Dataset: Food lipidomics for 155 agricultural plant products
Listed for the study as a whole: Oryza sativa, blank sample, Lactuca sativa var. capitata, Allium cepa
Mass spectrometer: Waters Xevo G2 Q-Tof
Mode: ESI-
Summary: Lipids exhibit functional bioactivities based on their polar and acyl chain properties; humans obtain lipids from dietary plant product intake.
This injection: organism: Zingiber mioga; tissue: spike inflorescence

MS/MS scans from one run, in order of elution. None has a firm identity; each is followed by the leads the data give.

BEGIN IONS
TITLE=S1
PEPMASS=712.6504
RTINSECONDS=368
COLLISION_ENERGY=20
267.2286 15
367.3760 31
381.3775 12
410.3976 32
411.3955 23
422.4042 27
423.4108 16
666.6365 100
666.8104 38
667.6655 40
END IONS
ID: Ion formula probably C43H86NO6-.

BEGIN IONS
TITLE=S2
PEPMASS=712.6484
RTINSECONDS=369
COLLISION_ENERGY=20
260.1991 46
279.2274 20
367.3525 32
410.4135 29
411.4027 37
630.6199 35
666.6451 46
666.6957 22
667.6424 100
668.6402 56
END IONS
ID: The ion is C43H86NO6-.

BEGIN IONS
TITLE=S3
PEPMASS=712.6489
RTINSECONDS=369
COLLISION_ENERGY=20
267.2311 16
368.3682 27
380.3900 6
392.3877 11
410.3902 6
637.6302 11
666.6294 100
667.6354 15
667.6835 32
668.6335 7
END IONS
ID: Ion formula probably C43H86NO6-. Some main peaks are unassigned, so the spectrum may be mixed.

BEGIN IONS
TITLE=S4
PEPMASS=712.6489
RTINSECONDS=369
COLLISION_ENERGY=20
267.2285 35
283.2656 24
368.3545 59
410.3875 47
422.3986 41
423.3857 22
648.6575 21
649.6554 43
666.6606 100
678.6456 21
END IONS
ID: The ion is C43H86NO6-. This scan alone may not settle the call.

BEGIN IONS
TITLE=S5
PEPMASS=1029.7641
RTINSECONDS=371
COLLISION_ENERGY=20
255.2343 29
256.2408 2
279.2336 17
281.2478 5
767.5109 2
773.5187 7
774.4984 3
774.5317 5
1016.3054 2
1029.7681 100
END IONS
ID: Ion formula probably C61H105O12-. Likely class: Organooxygen compounds.
Peak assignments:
255.2343 = C16H31O2-
279.2336 = C18H31O2-
281.2478 = C18H33O2-
773.5187 = C45H73O10-
774.5317 = C45H74O10-•
1029.7681 = precursor

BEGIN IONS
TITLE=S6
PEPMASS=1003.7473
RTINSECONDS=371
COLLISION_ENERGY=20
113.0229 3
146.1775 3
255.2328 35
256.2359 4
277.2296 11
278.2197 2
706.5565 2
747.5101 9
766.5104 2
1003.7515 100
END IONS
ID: Ion formula probably C59H103O12-.
Peak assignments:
255.2328 = C16H31O2-
747.5101 = C43H71O10-
1003.7515 = precursor

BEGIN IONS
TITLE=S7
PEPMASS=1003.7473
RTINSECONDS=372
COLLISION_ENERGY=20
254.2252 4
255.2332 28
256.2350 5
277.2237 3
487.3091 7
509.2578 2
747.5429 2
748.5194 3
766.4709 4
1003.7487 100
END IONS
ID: Ion formula probably C59H103O12-.
Chance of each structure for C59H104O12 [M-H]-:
4% CCCCC=CCCCCCCCC(=O)OC(COC(=O)CCCCCCCCCCCCCCC)COC1OC(C(=O)O)C(O)C(O)C1OC(=O)CCCCCCCCCC=CCC=CCCCCC
4% CCC=CCC=CCC=CCCCCCCCC(=O)OC1C(OCC(COC(=O)CCCCCCCCCCCCCCC)OC(=O)CCCCCCCCCCCCCCC)OC(C(=O)O)C(O)C1O
3% CCC=CCC=CCC=CCCCCCCCC(=O)OCC(COC1OC(C(=O)O)C(O)C(O)C1OC(=O)CCCCCCCCCCCCCCC)OC(=O)CCCCCCCCCCCCCCC
3% CCCCCC=CCC=CCCCCCCCC(=O)OCC(COC1OC(C(=O)O)C(O)C(O)C1OC(=O)CCCCCCCCCCCCCCC)OC(=O)CCCCCCCC=CCCCCCC
3% CCCCCC=CCC=CCC=CCCCCCCCCC(=O)OC1C(OCC(COC(=O)CCCCCCCCCCCCCCC)OC(=O)CCCCCCCCCCC)OC(C(=O)O)C(O)C1O
83% not listed
Peak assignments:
255.2332 = C16H31O2-
747.5429 = C44H75O9-
1003.7487 = precursor

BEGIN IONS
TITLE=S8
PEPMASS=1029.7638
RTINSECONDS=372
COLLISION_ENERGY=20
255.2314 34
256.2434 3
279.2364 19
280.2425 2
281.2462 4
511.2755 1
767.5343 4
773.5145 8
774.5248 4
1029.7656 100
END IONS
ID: Ion C61H105O12-, likely [M-H]- of C61H106O12; structure open. Likely class: Organooxygen compounds.
Chance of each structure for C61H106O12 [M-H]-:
25% CCCCCC=CCC=CCCCCCCCC(=O)OCC(COC1OC(C(=O)O)C(O)C(O)C1OC(=O)CCCCCCCC=CCC=CCCCCC)OC(=O)CCCCCCCCCCCCCCC
24% CCCCCC=CCC=CCCCCCCCC(=O)OCC(COC1OC(C(=O)O)C(O)C(O)C1OC(=O)CCCCCCCCCCCCCCC)OC(=O)CCCCCCCC=CCC=CCCCCC
51% not listed
Peak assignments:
255.2314 = C16H31O2-
511.2755 = C23H43O12-
767.5343 = C43H75O11-
774.5248 = C45H74O10-•
1029.7656 = precursor

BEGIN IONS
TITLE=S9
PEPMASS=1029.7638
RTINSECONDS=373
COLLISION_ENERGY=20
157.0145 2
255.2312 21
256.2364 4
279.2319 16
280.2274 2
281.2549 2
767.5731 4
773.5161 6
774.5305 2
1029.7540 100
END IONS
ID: Ion formula probably C61H105O12-. This scan alone may not settle the call.

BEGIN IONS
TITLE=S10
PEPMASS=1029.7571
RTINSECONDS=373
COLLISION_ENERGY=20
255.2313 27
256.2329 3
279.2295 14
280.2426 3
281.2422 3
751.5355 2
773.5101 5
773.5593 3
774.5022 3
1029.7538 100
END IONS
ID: Ion C61H105O12-, likely [M-H]- of C61H106O12; structure open. This scan alone may not settle the call.
Chance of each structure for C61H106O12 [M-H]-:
18% CCCCCC=CCC=CCCCCCCCC(=O)OCC(COC1OC(C(=O)O)C(O)C(O)C1OC(=O)CCCCCCCC=CCC=CCCCCC)OC(=O)CCCCCCCCCCCCCCC
17% CCCCCC=CCC=CCCCCCCCC(=O)OCC(COC1OC(C(=O)O)C(O)C(O)C1OC(=O)CCCCCCCCCCCCCCC)OC(=O)CCCCCCCC=CCC=CCCCCC
65% not listed
Peak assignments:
255.2313 = C16H31O2-
751.5355 = C43H75O10-
773.5593 = C46H77O9-
1029.7538 = precursor

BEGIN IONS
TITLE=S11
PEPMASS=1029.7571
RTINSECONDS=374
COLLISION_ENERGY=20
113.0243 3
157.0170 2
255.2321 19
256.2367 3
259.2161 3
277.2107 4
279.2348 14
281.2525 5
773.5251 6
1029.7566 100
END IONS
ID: Ion C61H105O12-, likely [M-H]- of C61H106O12; structure open.
Chance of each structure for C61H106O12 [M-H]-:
25% CCCCCC=CCC=CCCCCCCCC(=O)OCC(COC1OC(C(=O)O)C(O)C(O)C1OC(=O)CCCCCCCC=CCC=CCCCCC)OC(=O)CCCCCCCCCCCCCCC
24% CCCCCC=CCC=CCCCCCCCC(=O)OCC(COC1OC(C(=O)O)C(O)C(O)C1OC(=O)CCCCCCCCCCCCCCC)OC(=O)CCCCCCCC=CCC=CCCCCC
51% not listed
Peak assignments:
113.0243 = C5H5O3-
255.2321 = C16H31O2-
279.2348 = C18H31O2-
773.5251 = C45H73O10-
1029.7566 = precursor

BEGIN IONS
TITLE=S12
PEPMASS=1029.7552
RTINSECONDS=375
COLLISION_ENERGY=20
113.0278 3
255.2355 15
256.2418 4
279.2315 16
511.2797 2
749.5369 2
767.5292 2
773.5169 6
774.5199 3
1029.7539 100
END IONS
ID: Ion formula probably C61H105O12-. This scan alone may not settle the call.

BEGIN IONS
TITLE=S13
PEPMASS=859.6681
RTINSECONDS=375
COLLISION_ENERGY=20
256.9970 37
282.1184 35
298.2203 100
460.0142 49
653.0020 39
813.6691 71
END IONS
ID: Ion formula probably C52H91O9-. Some main peaks are unassigned, so the spectrum may be mixed.

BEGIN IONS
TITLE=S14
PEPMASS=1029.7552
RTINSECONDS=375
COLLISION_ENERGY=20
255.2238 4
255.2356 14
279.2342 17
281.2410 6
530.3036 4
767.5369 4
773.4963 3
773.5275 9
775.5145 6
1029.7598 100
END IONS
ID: Ion formula probably C61H105O12-. This scan alone may not settle the call.

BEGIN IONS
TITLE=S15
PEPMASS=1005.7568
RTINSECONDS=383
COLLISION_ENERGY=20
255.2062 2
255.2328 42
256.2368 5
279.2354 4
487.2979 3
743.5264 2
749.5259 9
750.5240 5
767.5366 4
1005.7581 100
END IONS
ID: Ion formula probably C59H105O12-.
Chance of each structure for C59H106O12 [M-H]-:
30% CCCCCC=CCC=CCCCCCCCC(=O)OCC(COC1OC(C(=O)O)C(O)C(O)C1OC(=O)CCCCCCCCCCCCCCC)OC(=O)CCCCCCCCCCCCCCC
14% CCCCCC=CCC=CCCCCCCCC(=O)OC1C(OCC(COC(=O)CCCCCCCCCCCCCCC)OC(=O)CCCCCCCCCCCCCCC)OC(C(=O)O)C(O)C1O
56% not listed
Peak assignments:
255.2328 = C16H31O2-
487.2979 = C36H39O-
749.5259 = C43H73O10-
750.5240 = C43H74O10-•
767.5366 = C43H75O11-
1005.7581 = precursor

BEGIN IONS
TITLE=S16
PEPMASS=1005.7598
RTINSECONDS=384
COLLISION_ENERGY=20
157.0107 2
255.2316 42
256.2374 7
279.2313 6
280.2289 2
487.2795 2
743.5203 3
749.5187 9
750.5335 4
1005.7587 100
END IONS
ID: Ion formula probably C59H105O12-.
Peak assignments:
255.2316 = C16H31O2-
279.2313 = C18H31O2-
749.5187 = C43H73O10-
1005.7587 = precursor

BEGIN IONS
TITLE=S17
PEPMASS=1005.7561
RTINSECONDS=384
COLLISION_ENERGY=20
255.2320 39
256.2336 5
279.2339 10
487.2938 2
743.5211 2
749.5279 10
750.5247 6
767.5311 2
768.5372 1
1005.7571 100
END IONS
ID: Ion formula probably C59H105O12-.
Chance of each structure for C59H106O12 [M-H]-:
30% CCCCCC=CCC=CCCCCCCCC(=O)OCC(COC1OC(C(=O)O)C(O)C(O)C1OC(=O)CCCCCCCCCCCCCCC)OC(=O)CCCCCCCCCCCCCCC
14% CCCCCC=CCC=CCCCCCCCC(=O)OC1C(OCC(COC(=O)CCCCCCCCCCCCCCC)OC(=O)CCCCCCCCCCCCCCC)OC(C(=O)O)C(O)C1O
56% not listed
Peak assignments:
255.2320 = C16H31O2-
279.2339 = C18H31O2-
487.2938 = C25H43O9-
750.5247 = C43H74O10-•
767.5311 = C43H75O11-
1005.7571 = precursor

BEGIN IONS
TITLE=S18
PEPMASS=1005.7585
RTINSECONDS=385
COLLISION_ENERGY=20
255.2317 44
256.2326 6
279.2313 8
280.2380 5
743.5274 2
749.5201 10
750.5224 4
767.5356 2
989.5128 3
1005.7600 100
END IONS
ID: Ion formula probably C59H105O12-.
Peak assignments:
255.2317 = C16H31O2-
279.2313 = C18H31O2-
743.5274 = C41H75O11-
749.5201 = C43H73O10-
767.5356 = C43H75O11-
1005.7600 = precursor

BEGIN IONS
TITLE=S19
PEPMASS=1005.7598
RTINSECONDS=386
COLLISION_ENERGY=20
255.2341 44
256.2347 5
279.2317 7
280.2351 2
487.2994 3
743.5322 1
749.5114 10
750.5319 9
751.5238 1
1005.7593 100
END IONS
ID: Ion formula probably C59H105O12-.
Chance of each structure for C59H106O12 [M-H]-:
30% CCCCCC=CCC=CCCCCCCCC(=O)OCC(COC1OC(C(=O)O)C(O)C(O)C1OC(=O)CCCCCCCCCCCCCCC)OC(=O)CCCCCCCCCCCCCCC
14% CCCCCC=CCC=CCCCCCCCC(=O)OC1C(OCC(COC(=O)CCCCCCCCCCCCCCC)OC(=O)CCCCCCCCCCCCCCC)OC(C(=O)O)C(O)C1O
56% not listed
Peak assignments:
255.2341 = C16H31O2-
279.2317 = C18H31O2-
487.2994 = C36H39O-
750.5319 = C43H74O10-•
1005.7593 = precursor

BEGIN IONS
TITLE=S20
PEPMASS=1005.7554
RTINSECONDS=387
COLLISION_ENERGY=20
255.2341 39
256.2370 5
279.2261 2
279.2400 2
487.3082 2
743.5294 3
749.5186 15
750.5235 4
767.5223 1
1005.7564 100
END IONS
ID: Ion formula probably C59H105O12-.
Chance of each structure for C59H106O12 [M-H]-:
30% CCCCCC=CCC=CCCCCCCCC(=O)OCC(COC1OC(C(=O)O)C(O)C(O)C1OC(=O)CCCCCCCCCCCCCCC)OC(=O)CCCCCCCCCCCCCCC
14% CCCCCC=CCC=CCCCCCCCC(=O)OC1C(OCC(COC(=O)CCCCCCCCCCCCCCC)OC(=O)CCCCCCCCCCCCCCC)OC(C(=O)O)C(O)C1O
56% not listed
Peak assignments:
255.2341 = C16H31O2-
487.3082 = C29H43O6-
743.5294 = C41H75O11-
749.5186 = C43H73O10-
1005.7564 = precursor

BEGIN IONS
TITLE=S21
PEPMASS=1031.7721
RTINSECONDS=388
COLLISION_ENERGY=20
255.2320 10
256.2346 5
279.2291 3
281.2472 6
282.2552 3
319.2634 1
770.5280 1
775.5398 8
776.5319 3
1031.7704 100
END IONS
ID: Ion formula probably C61H107O12-. This scan alone may not settle the call.
Chance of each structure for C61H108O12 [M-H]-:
12% CCCCCC=CCC=CCCCCCCCC(=O)OCC(COC1OC(C(=O)O)C(O)C(O)C1OC(=O)CCCCCCCCCCCCCCC)OC(=O)CCCCCCCC=CCCCCCCCC
9% CCCCCC=CCC=CCCCCCCCC(=O)OCC(COC1OC(C(=O)O)C(O)C(O)C1OC(=O)CCCCCCCC=CCCCCCCCC)OC(=O)CCCCCCCCCCCCCCC
5% CCCCCC=CCC=CCCCCCCCC(=O)OC1C(OCC(COC(=O)CCCCCCCC=CCCCCCCCC)OC(=O)CCCCCCCCCCCCCCC)OC(C(=O)O)C(O)C1O
74% not listed
Peak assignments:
255.2320 = C16H31O2-
281.2472 = C18H33O2-
319.2634 = C21H35O2-
775.5398 = C45H75O10-
1031.7704 = precursor

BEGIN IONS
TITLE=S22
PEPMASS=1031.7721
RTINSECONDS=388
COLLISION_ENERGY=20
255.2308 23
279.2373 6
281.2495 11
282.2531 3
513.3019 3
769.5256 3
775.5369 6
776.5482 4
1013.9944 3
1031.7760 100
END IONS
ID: Ion formula probably C61H107O12-. This scan alone may not settle the call.

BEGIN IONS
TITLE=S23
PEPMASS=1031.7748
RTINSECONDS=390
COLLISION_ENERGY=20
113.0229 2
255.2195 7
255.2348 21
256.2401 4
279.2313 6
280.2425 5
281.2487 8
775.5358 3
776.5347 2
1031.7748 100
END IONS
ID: Ion formula probably C61H107O12-.

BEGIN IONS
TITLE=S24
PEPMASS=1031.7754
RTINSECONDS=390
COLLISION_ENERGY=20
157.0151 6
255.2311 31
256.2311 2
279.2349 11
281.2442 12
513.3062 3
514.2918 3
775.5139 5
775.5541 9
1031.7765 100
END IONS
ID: Ion formula probably C61H107O12-. This scan alone may not settle the call.

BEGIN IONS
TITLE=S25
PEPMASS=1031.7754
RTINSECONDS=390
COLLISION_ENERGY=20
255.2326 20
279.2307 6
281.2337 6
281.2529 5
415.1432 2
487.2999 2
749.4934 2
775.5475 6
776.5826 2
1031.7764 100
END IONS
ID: Ion formula probably C61H107O12-.

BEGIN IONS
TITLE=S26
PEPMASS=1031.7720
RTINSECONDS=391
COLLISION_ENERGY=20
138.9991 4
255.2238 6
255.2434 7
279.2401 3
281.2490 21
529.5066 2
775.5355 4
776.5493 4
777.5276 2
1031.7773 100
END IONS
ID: Ion formula probably C61H107O12-. This scan alone may not settle the call.
Chance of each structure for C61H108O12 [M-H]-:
12% CCCCCC=CCC=CCCCCCCCC(=O)OCC(COC1OC(C(=O)O)C(O)C(O)C1OC(=O)CCCCCCCCCCCCCCC)OC(=O)CCCCCCCC=CCCCCCCCC
9% CCCCCC=CCC=CCCCCCCCC(=O)OCC(COC1OC(C(=O)O)C(O)C(O)C1OC(=O)CCCCCCCC=CCCCCCCCC)OC(=O)CCCCCCCCCCCCCCC
5% CCCCCC=CCC=CCCCCCCCC(=O)OC1C(OCC(COC(=O)CCCCCCCC=CCCCCCCCC)OC(=O)CCCCCCCCCCCCCCC)OC(C(=O)O)C(O)C1O
74% not listed
Peak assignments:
281.2490 = C18H33O2-
775.5355 = C45H75O10-
776.5493 = C45H76O10-•
1031.7773 = precursor

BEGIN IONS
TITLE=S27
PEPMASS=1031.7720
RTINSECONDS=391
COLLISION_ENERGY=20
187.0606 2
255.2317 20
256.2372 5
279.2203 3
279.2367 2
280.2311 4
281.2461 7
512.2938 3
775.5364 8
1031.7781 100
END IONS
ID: Ion formula probably C61H107O12-. This scan alone may not settle the call.
Peak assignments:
187.0606 = C8H11O5-
255.2317 = C16H31O2-
512.2938 = C34H40O4-•
775.5364 = C45H75O10-
1031.7781 = precursor

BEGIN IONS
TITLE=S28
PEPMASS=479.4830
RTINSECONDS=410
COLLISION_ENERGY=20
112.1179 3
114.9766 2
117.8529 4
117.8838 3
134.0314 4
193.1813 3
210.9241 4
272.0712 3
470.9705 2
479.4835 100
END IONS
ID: Ion formula probably C32H63O2-.

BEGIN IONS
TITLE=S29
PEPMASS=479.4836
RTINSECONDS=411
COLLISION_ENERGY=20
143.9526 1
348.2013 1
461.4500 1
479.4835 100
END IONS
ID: Ion formula probably C32H63O2-.

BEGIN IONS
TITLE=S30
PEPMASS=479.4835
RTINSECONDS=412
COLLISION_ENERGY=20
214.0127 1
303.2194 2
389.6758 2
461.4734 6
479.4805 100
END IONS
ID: Ion C32H63O2-, likely [M-H]- of C32H64O2; structure open. Likely class: Fatty Acyls.
Peak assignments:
461.4734 = C32H61O- (H2O lost)
479.4805 = precursor

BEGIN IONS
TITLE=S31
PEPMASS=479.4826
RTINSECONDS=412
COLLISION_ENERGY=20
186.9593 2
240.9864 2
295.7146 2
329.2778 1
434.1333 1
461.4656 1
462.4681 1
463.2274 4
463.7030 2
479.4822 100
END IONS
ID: Ion formula probably C32H63O2-. This scan alone may not settle the call.

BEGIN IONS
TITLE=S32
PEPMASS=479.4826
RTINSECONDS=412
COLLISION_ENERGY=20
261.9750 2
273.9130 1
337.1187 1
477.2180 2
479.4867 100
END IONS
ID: Ion formula probably C32H63O2-.

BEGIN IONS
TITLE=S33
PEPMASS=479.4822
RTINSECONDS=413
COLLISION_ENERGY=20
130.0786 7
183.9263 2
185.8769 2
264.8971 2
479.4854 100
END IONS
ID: Ion formula probably C32H63O2-.

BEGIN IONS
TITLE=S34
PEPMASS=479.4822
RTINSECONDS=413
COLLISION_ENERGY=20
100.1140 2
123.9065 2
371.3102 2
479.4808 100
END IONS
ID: Ion formula probably C32H63O2-. This scan alone may not settle the call.
